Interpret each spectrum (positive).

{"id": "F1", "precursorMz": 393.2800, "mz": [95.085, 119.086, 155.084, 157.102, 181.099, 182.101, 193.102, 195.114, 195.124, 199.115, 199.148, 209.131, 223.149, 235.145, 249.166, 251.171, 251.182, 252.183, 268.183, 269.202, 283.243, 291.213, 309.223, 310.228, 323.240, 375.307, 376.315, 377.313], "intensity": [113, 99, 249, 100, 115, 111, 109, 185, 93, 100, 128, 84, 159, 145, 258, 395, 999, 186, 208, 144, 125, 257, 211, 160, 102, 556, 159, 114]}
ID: Best ion formula, uncertain: C27H37O2+. This scan alone may not settle the call. tR 8.1 min.

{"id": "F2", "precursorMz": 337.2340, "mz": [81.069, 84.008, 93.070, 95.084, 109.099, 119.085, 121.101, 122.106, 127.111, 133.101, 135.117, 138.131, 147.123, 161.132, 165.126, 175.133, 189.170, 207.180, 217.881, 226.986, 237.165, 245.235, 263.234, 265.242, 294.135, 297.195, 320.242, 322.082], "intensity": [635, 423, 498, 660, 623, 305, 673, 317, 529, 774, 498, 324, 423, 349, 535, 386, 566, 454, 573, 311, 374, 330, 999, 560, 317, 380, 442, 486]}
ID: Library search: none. Formula: undetermined. Neutral losses: C2H2O3 to 263.234. Fragments with one fitting formula: 135.117 C10H15+, 133.101 C10H13+, 121.101 C9H13+, 93.070 C7H9+, 84.008 C3H2NO2+, 81.069 C6H9+. tR 8.0 min.

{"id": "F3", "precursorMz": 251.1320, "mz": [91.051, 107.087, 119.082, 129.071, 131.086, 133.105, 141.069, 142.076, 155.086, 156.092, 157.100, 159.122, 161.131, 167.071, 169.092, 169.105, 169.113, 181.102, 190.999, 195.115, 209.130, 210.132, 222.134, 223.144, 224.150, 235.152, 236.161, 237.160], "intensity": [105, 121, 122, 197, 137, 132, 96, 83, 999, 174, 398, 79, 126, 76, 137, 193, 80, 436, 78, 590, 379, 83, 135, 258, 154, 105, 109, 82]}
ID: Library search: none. Formula: undetermined. Fragments with one fitting formula: 131.086 C10H11+, 107.087 C8H11+. tR 8.1 min.

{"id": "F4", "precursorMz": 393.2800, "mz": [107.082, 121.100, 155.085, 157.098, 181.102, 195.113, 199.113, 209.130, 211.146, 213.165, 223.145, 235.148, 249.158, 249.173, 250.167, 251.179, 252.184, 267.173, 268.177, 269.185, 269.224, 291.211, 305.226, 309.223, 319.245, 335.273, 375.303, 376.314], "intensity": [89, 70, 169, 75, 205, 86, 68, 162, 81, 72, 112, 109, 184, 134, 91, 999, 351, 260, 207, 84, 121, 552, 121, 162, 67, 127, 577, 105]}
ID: Best ion formula, uncertain: C27H37O2+. This scan alone may not settle the call. tR 8.1 min.

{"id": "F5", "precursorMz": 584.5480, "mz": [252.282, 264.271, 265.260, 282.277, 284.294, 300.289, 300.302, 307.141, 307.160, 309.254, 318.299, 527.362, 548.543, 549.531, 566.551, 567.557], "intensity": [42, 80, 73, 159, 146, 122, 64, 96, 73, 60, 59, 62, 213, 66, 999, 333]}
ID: Reads as inorganic or metal-containing ion. This scan alone may not settle the call. tR 8.1 min.

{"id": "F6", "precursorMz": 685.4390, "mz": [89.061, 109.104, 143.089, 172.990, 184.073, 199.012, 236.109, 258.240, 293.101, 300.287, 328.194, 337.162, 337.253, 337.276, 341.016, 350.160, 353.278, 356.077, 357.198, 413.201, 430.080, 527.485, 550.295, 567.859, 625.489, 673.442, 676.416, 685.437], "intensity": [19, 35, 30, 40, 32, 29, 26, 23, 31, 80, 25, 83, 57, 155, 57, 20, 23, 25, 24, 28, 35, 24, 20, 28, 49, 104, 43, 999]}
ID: Best ion formula, uncertain: C42H63NaO4P+. Another ion of the same compound would help confirm this. tR 8.0 min.

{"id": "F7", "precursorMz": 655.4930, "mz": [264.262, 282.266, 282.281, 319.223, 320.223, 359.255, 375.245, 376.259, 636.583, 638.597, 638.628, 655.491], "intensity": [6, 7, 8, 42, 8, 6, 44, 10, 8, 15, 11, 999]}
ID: Best ion formula, uncertain: C39H68NaO6+. This scan alone may not settle the call. tR 8.0 min.

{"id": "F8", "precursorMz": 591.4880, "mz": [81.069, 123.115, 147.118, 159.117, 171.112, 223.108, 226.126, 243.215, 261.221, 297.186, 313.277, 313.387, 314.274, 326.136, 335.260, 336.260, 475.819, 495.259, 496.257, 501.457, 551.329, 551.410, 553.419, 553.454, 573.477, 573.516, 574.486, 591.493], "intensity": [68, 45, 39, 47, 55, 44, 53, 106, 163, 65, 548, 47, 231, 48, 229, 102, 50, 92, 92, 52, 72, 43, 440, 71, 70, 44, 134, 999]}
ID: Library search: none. Formula: undetermined. Neutral losses: H2O to 573.477. Fragments with one fitting formula: 159.117 C12H15+, 147.118 C11H15+, 81.069 C6H9+. tR 8.1 min.

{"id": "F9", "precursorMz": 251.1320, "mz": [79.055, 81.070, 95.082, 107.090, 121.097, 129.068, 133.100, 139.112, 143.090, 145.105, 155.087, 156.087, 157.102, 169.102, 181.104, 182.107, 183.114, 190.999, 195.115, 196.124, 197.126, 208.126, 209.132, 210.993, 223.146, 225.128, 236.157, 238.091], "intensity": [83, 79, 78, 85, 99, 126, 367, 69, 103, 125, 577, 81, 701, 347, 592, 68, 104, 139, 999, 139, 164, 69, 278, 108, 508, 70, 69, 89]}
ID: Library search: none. Formula: undetermined. Fragments with one fitting formula: 157.102 C12H13+, 121.097 C4H13N2O2+, 81.070 C6H9+, 79.055 C6H7+. tR 8.1 min.

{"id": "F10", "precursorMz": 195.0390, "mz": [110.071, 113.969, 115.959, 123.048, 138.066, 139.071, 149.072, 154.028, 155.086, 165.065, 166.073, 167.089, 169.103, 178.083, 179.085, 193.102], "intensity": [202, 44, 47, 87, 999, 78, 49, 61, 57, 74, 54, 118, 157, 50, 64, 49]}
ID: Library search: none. Formula: undetermined. tR 8.1 min.

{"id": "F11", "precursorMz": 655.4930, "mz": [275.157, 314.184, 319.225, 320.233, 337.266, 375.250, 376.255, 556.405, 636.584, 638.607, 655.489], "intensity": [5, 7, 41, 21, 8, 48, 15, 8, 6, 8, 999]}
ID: Assigned ions: 375.250 C21H36NaO4+, 319.225 C18H32NaO3+. Ion C39H68NaO6+, likely [M+Na]+ of C39H68O6; structure open. tR 8.0 min.

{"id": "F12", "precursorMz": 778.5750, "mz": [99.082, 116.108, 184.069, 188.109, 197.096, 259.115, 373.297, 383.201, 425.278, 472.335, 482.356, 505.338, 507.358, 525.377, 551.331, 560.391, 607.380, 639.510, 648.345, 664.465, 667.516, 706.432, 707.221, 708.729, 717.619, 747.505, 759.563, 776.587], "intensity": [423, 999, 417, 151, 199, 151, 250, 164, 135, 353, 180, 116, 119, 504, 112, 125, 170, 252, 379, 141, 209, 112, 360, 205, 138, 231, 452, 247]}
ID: Assigned ions: 639.510 C38H72O5P+, 383.201 C27H27O2+, 197.096 C14H13O+, 116.108 C6H14NO+, 99.082 C6H11O+. Best ion formula, uncertain: C45H81NO7P+. tR 8.0 min.

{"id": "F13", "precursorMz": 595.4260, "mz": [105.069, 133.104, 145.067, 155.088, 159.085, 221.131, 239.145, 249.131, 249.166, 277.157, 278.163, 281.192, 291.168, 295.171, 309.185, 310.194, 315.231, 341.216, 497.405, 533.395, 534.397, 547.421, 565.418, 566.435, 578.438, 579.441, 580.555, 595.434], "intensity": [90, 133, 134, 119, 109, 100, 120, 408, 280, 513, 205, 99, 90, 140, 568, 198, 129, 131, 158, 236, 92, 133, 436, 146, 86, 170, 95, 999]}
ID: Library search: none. Formula: undetermined. Neutral losses: CH4S to 547.421. tR 8.1 min.

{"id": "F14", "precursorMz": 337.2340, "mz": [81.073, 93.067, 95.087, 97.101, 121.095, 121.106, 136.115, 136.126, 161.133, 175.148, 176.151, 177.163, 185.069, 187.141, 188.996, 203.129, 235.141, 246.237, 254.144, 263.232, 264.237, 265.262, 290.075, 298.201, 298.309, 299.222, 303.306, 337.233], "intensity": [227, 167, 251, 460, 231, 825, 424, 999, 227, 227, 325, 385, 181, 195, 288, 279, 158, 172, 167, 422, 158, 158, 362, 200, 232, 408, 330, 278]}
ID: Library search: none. Formula: undetermined. Fragments with one fitting formula: 97.101 C7H13+. tR 8.0 min.

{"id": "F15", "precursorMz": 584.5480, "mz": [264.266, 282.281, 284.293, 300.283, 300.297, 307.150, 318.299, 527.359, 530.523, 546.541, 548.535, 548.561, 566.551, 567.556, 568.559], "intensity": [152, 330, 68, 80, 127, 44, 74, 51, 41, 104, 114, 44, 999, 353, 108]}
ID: Reads as inorganic or metal-containing ion. tR 8.1 min.

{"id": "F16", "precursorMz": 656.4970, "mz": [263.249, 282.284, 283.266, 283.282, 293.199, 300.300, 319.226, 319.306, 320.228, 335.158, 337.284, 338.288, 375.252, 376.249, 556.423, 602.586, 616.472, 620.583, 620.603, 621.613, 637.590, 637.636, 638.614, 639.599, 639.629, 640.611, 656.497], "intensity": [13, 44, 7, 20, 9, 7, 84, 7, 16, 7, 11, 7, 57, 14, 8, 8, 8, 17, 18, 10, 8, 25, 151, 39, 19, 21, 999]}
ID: Best ion formula, uncertain: C39H68NaO6+. The selected precursor is its M+1 isotope peak. tR 8.0 min.

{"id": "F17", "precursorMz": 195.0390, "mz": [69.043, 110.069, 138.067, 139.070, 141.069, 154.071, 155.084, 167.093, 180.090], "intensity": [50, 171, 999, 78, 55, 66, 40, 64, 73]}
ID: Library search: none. Formula: undetermined. tR 8.1 min.

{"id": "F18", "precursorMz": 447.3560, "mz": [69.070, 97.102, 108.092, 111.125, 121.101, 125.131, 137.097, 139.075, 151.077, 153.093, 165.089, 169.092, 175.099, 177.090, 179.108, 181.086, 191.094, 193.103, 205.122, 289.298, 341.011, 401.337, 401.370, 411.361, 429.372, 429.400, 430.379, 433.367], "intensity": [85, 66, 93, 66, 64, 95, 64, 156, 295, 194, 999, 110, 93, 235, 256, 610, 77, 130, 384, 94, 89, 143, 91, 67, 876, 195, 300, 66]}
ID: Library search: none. Formula: undetermined. Fragments with one fitting formula: 121.101 C9H13+, 97.102 C7H13+, 69.070 C5H9+. tR 8.0 min.

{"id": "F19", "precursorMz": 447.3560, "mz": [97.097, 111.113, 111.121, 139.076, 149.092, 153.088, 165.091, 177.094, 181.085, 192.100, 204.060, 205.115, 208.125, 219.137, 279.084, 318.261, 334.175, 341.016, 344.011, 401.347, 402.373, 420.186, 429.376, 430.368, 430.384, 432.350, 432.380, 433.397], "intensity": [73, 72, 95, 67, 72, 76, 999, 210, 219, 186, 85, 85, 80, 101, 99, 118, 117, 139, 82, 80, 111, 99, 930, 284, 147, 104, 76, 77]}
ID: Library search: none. Formula: undetermined. Fragments with one fitting formula: 149.092 C5H13N2O3+, 139.076 C8H11O2+. tR 8.0 min.

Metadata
Source: Lecanicillium psalliotae
Acquired on: Xevo TQ MS
Study design: Pure cultures of the hyperparasitic fungus Lecanicillium psalliotae were grown on different solid substrates (oats, brown rice, white rice, coffee) to compare their metabolite profiles. Runs include blanks and a pooled QC.
Strain: H35
Medium: coffee
Project: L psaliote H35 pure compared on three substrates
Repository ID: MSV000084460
